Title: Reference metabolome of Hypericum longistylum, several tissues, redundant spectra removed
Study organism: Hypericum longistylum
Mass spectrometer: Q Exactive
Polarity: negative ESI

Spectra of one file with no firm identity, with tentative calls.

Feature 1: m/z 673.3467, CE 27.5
peakList = [(59.0138,132,"C2H3O2-"),(71.0139,691,"C3H3O2-"),(83.0504,51,"C5H7O-"),(89.0246,50,"C3H5O3-"),(101.0245,85,"C4H5O3-"),(109.0661,118,"C7H9O-"),(113.0246,57,"C5H5O3-"),(163.1131,86,"C11H15O-"),(171.1030,137,"C9H15O3-"),(183.1393,124,"C11H19O2-"),(199.1342,179,"C11H19O3-"),(201.1133,103,"C10H17O4-"),(207.1029,320,"C12H15O3-"),(209.1185,719,"C12H17O3-"),(210.1216,63),(211.1342,999,"C12H19O3-"),(212.1373,70),(225.1134,253,"C12H17O4-"),(227.1291,511,"C12H19O4-"),(235.0824,53,"C9H15O7-"),(253.0928,158,"C9H17O8-"),(401.2333,71,"C24H33O5-"),(419.2450,59,"C24H35O6-"),(461.2025,70,"C21H33O11-"),(463.2178,71,"C21H35O11-"),(637.3251,95,"C33H49O12-"),(655.3367,133,"C33H51O13-"),(673.3474,106,"C33H53O14- precursor")]
What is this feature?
Tentatively the lipid MGDG 24:4;O4 (C33H54O14, [M-H]-).

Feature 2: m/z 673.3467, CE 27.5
peakList = [(59.0138,98,"C2H3O2-"),(71.0139,527,"C3H3O2-"),(83.0503,46,"C5H7O-"),(89.0246,52,"C3H5O3-"),(101.0246,75,"C4H5O3-"),(109.0661,89,"C7H9O-"),(113.0248,47,"C5H5O3-"),(163.1133,92,"C11H15O-"),(171.1030,83,"C9H15O3-"),(183.1392,97,"C11H19O2-"),(199.1340,171,"C11H19O3-"),(201.1137,59,"C10H17O4-"),(207.1027,296,"C12H15O3-"),(209.1185,507,"C12H17O3-"),(210.1218,46),(211.1341,999,"C12H19O3-"),(212.1374,65),(225.1133,190,"C12H17O4-"),(227.1290,418,"C12H19O4-"),(235.0822,44,"C9H15O7-"),(253.0930,129,"C9H17O8-"),(401.2335,59,"C24H33O5-"),(419.2436,42,"C24H35O6-"),(461.2033,42,"C21H33O11-"),(463.2186,66,"C21H35O11-"),(637.3220,64,"C33H49O12-"),(655.3351,97,"C33H51O13-"),(673.3444,137,"C33H53O14- precursor")]
Best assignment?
Tentatively the lipid MGDG 24:4;O4 (C33H54O14, [M-H]-).

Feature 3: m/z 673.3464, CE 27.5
peakList = [(59.0138,19),(71.0139,16),(80.0268,10),(83.0504,43,"C5H7O-"),(89.0246,10),(101.0246,16),(163.1131,37),(165.1287,21),(171.1029,16),(191.1083,10),(209.1185,999,"C12H17O3-"),(210.1218,72),(227.1290,141,"C12H19O4-"),(235.0822,17),(253.0929,56,"C9H17O8-"),(445.2084,10)]
Identity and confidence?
Probably MGDG 24:4;O4, C33H54O14, as [M-H]-.

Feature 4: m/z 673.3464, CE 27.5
peakList = [(59.0138,22),(71.0138,18),(80.0267,10),(81.0346,13),(83.0504,42,"C5H7O-"),(84.0217,11),(89.0247,11),(101.0246,16),(163.1131,35),(165.1287,18),(171.1028,14),(191.1085,11),(209.1185,999,"C12H17O3-"),(210.1217,69),(227.1290,132,"C12H19O4-"),(235.0828,15),(253.0929,56,"C9H17O8-")]
What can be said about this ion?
Probably MGDG 24:4;O4, C33H54O14, as [M-H]-.

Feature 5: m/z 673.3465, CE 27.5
peakList = [(59.0138,61,"C2H3O2-"),(71.0138,131,"C3H3O2-"),(83.0503,59,"C5H7O-"),(89.0246,36),(101.0245,52,"C4H5O3-"),(109.0663,45,"C7H9O-"),(113.0247,32),(163.1130,80,"C11H15O-"),(165.1288,31),(171.1029,106,"C9H15O3-"),(185.1184,28),(199.1340,130,"C11H19O3-"),(207.1028,116,"C12H15O3-"),(208.1059,31),(209.1185,999,"C12H17O3-"),(210.1218,114),(211.1344,251,"C12H19O3-"),(225.1133,127,"C12H17O4-"),(227.1290,439,"C12H19O4-"),(228.1323,34),(235.0822,35),(253.0929,101,"C9H17O8-"),(343.0811,33),(401.2319,41),(463.2169,47),(637.3235,63,"C33H49O12-"),(655.3328,77,"C33H51O13-"),(673.3414,78,"C33H53O14- precursor")]
Annotation?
Tentatively the lipid MGDG 24:4;O4 (C33H54O14, [M-H]-).

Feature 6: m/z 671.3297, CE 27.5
peakList = [(59.0138,82,"C2H3O2-"),(61.9883,50),(71.0138,62,"C3H3O2-"),(83.0503,67,"C5H7O-"),(97.0296,59,"C5H5O2-"),(99.0089,42,"C4H3O3-"),(101.0246,44,"C4H5O3-"),(109.0661,164,"C7H9O-"),(125.0974,34),(163.1130,145,"C11H15O-"),(171.1028,35),(181.1236,73,"C11H17O2-"),(207.1028,547,"C12H15O3-"),(208.1060,40),(209.1184,999,"C12H17O3-"),(210.1217,65),(225.1133,514,"C12H17O4-"),(227.1288,166,"C12H19O4-"),(235.0819,34),(243.1237,35),(253.0928,80,"C9H17O8-"),(399.2178,38),(417.2288,48,"C24H33O6-"),(461.2024,143,"C21H33O11-"),(635.3086,94,"C33H47O12-"),(653.3184,161,"C33H49O13-"),(654.3218,36),(671.3295,279,"C33H51O14- precursor")]
Best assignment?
Likely formula C33H52O14 ([M-H]-, ion C33H51O14-).

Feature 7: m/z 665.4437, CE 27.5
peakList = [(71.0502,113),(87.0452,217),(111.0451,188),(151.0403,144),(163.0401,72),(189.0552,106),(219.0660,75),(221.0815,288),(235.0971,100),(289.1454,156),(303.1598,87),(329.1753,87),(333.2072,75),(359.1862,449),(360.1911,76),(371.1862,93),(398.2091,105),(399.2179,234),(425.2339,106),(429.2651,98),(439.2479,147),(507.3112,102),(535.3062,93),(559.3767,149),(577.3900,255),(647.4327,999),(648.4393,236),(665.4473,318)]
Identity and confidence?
Mass differences fit H2O to 647.4327. Candidate ion formulas, none certain: C41H61O7- 0.77. If right, neutral C41H62O7, [M-H]-. Assuming C41H61O7-: main product ions: 647.4327 C41H59O6-, 577.3900 C37H53O5-, 535.3062 C33H43O6-, 507.3112 C32H43O5-, 439.2479 C27H35O5-, 429.2651 C26H37O5-, 425.2339 C26H33O5-, 399.2179 C24H31O5-, 371.1862 C22H27O5-, 359.1862 C21H27O5-, 333.2072 C20H29O4-, 329.1753 C20H25O4-, 303.1598 C18H23O4-, 289.1454 C17H21O4-, 235.0971 C13H15O4-, 221.0815 C12H13O4-, 219.0660 C12H11O4-, 189.0552 C11H9O3-, 163.0401 C9H7O3-, 151.0403 C8H7O3-, 111.0451 C6H7O2-, 87.0452 C4H7O2-, 71.0502 C4H7O-.

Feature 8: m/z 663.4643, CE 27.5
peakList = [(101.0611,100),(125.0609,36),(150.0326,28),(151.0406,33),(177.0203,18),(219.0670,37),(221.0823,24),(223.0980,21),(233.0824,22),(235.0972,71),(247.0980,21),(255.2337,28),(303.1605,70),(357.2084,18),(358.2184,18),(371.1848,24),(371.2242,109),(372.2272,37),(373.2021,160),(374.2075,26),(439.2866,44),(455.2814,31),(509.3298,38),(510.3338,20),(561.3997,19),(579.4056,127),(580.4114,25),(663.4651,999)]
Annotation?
Low-mass fragments fit 125.0609 C7H9O2-, 101.0611 C5H9O2-. Candidate ion formulas, none certain: C42H63O6- 0.15.

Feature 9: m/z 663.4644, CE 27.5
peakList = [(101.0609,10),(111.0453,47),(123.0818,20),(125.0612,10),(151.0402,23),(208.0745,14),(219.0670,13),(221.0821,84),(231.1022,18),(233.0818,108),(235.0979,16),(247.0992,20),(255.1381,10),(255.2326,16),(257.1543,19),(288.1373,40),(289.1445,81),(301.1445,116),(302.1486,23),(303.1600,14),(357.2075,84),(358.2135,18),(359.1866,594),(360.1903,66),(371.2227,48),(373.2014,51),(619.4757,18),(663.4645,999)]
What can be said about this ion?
Low-mass fragments fit 111.0453 C6H7O2-. Candidate ion formulas, none certain: C42H63O6- 0.16.

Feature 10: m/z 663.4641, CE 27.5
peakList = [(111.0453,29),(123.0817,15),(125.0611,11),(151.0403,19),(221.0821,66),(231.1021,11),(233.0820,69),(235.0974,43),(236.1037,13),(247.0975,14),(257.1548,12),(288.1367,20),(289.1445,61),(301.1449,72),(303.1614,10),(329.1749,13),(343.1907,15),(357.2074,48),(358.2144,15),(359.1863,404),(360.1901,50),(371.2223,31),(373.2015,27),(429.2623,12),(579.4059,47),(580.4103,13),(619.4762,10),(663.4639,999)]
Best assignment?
Low-mass fragments fit 111.0453 C6H7O2-. Candidate ion formulas, none certain: C42H63O6- 0.27.

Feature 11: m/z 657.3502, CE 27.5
peakList = [(59.0138,30),(71.0138,27),(83.0503,32),(89.0245,18),(101.0246,26),(113.0246,14),(161.0458,11),(163.1132,26),(165.1288,18),(183.1393,61,"C11H19O2-"),(193.1235,17),(209.1185,717,"C12H17O3-"),(210.1218,47),(211.1341,999,"C12H19O3-"),(212.1374,70),(227.1290,116,"C12H19O4-"),(235.0823,34),(249.1491,10),(253.0930,85,"C9H17O8-"),(445.2088,10),(447.2232,53,"C21H35O10-"),(639.3359,11)]
Best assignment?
Likely formula C33H54O13 ([M-H]-, ion C33H53O13-).

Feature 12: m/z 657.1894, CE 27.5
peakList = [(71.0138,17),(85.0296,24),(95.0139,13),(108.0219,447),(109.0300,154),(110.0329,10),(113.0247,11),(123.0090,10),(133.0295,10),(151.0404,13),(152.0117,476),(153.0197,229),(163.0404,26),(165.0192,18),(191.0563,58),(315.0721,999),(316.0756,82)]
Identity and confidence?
Low-mass fragments fit 109.0300 C6H5O2-. Candidate ion formulas, none certain: C25H37O20- 0.28.

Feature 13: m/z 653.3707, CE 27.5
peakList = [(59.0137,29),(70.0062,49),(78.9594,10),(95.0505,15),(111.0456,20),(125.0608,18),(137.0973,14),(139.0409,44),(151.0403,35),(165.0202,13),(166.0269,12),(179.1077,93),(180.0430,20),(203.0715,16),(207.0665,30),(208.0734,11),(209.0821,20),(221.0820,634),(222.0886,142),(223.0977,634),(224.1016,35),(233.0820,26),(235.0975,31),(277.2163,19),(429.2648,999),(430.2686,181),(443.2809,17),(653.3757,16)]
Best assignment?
Candidate ion formulas, none certain: C39H49N4O5- 0.09.

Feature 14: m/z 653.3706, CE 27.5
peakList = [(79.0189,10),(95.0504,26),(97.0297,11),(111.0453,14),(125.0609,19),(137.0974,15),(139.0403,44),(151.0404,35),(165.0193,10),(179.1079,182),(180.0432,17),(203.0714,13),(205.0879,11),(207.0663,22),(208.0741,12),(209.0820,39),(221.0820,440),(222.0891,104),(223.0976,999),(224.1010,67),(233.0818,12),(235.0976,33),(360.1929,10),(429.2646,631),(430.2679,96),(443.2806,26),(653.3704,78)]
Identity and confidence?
Candidate ion formulas, none certain: C39H49N4O5- 0.10.

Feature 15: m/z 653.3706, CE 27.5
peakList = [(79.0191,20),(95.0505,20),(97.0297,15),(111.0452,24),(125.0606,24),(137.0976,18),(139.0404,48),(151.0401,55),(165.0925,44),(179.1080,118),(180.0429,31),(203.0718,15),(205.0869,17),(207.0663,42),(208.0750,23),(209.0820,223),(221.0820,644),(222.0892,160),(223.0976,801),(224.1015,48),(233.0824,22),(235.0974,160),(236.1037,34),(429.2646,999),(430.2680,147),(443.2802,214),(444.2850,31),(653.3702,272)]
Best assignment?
Candidate ion formulas, none certain: C39H49N4O5- 0.10.

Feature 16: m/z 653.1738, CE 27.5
peakList = [(55.0188,21),(71.0138,18),(85.0296,59,"C4H5O2-"),(91.0190,31),(93.0347,46,"C6H5O-"),(108.0219,30),(119.0505,235,"C8H7O-"),(123.0456,143,"C7H7O2-"),(129.0195,20),(137.0250,34),(147.0303,23),(152.0118,34),(153.0197,49,"C7H5O4-"),(161.0247,18),(163.0403,485,"C9H7O3-"),(164.0436,25),(165.0407,23),(167.0352,513,"C8H7O4-"),(168.0385,19),(173.0459,30),(177.0195,98,"C9H5O4-"),(191.0563,999,"C7H11O6-"),(192.0596,34),(315.0721,273,"C13H15O9-"),(316.0758,22),(337.0930,205,"C16H17O8-"),(338.0952,23),(353.0879,137,"C16H17O9-")]
Annotation?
Best ion formula, uncertain: C29H33O17-.

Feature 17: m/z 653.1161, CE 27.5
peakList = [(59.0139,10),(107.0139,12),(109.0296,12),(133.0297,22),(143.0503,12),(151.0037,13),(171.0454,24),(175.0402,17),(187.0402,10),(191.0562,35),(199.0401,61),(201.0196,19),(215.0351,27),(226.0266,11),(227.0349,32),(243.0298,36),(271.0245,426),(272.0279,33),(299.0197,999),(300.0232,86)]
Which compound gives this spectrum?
Candidate ion formulas, none certain: C31H25O16- 0.53. If right, neutral C31H26O16, [M-H]-.

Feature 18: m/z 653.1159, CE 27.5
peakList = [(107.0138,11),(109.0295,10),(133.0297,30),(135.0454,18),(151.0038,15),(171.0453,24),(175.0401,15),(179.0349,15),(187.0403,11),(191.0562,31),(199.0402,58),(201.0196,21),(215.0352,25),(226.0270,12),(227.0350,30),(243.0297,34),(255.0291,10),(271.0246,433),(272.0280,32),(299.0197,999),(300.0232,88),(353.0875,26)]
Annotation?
Candidate ion formulas, none certain: C31H25O16- 0.57. If right, neutral C31H26O16, [M-H]-.

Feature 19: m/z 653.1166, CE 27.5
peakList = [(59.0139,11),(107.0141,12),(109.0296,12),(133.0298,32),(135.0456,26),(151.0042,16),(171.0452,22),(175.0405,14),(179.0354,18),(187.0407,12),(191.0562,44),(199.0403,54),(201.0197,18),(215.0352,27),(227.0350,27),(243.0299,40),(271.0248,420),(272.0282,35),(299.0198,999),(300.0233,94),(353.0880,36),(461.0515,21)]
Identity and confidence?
Candidate ion formulas, none certain: C31H25O16- 0.44.
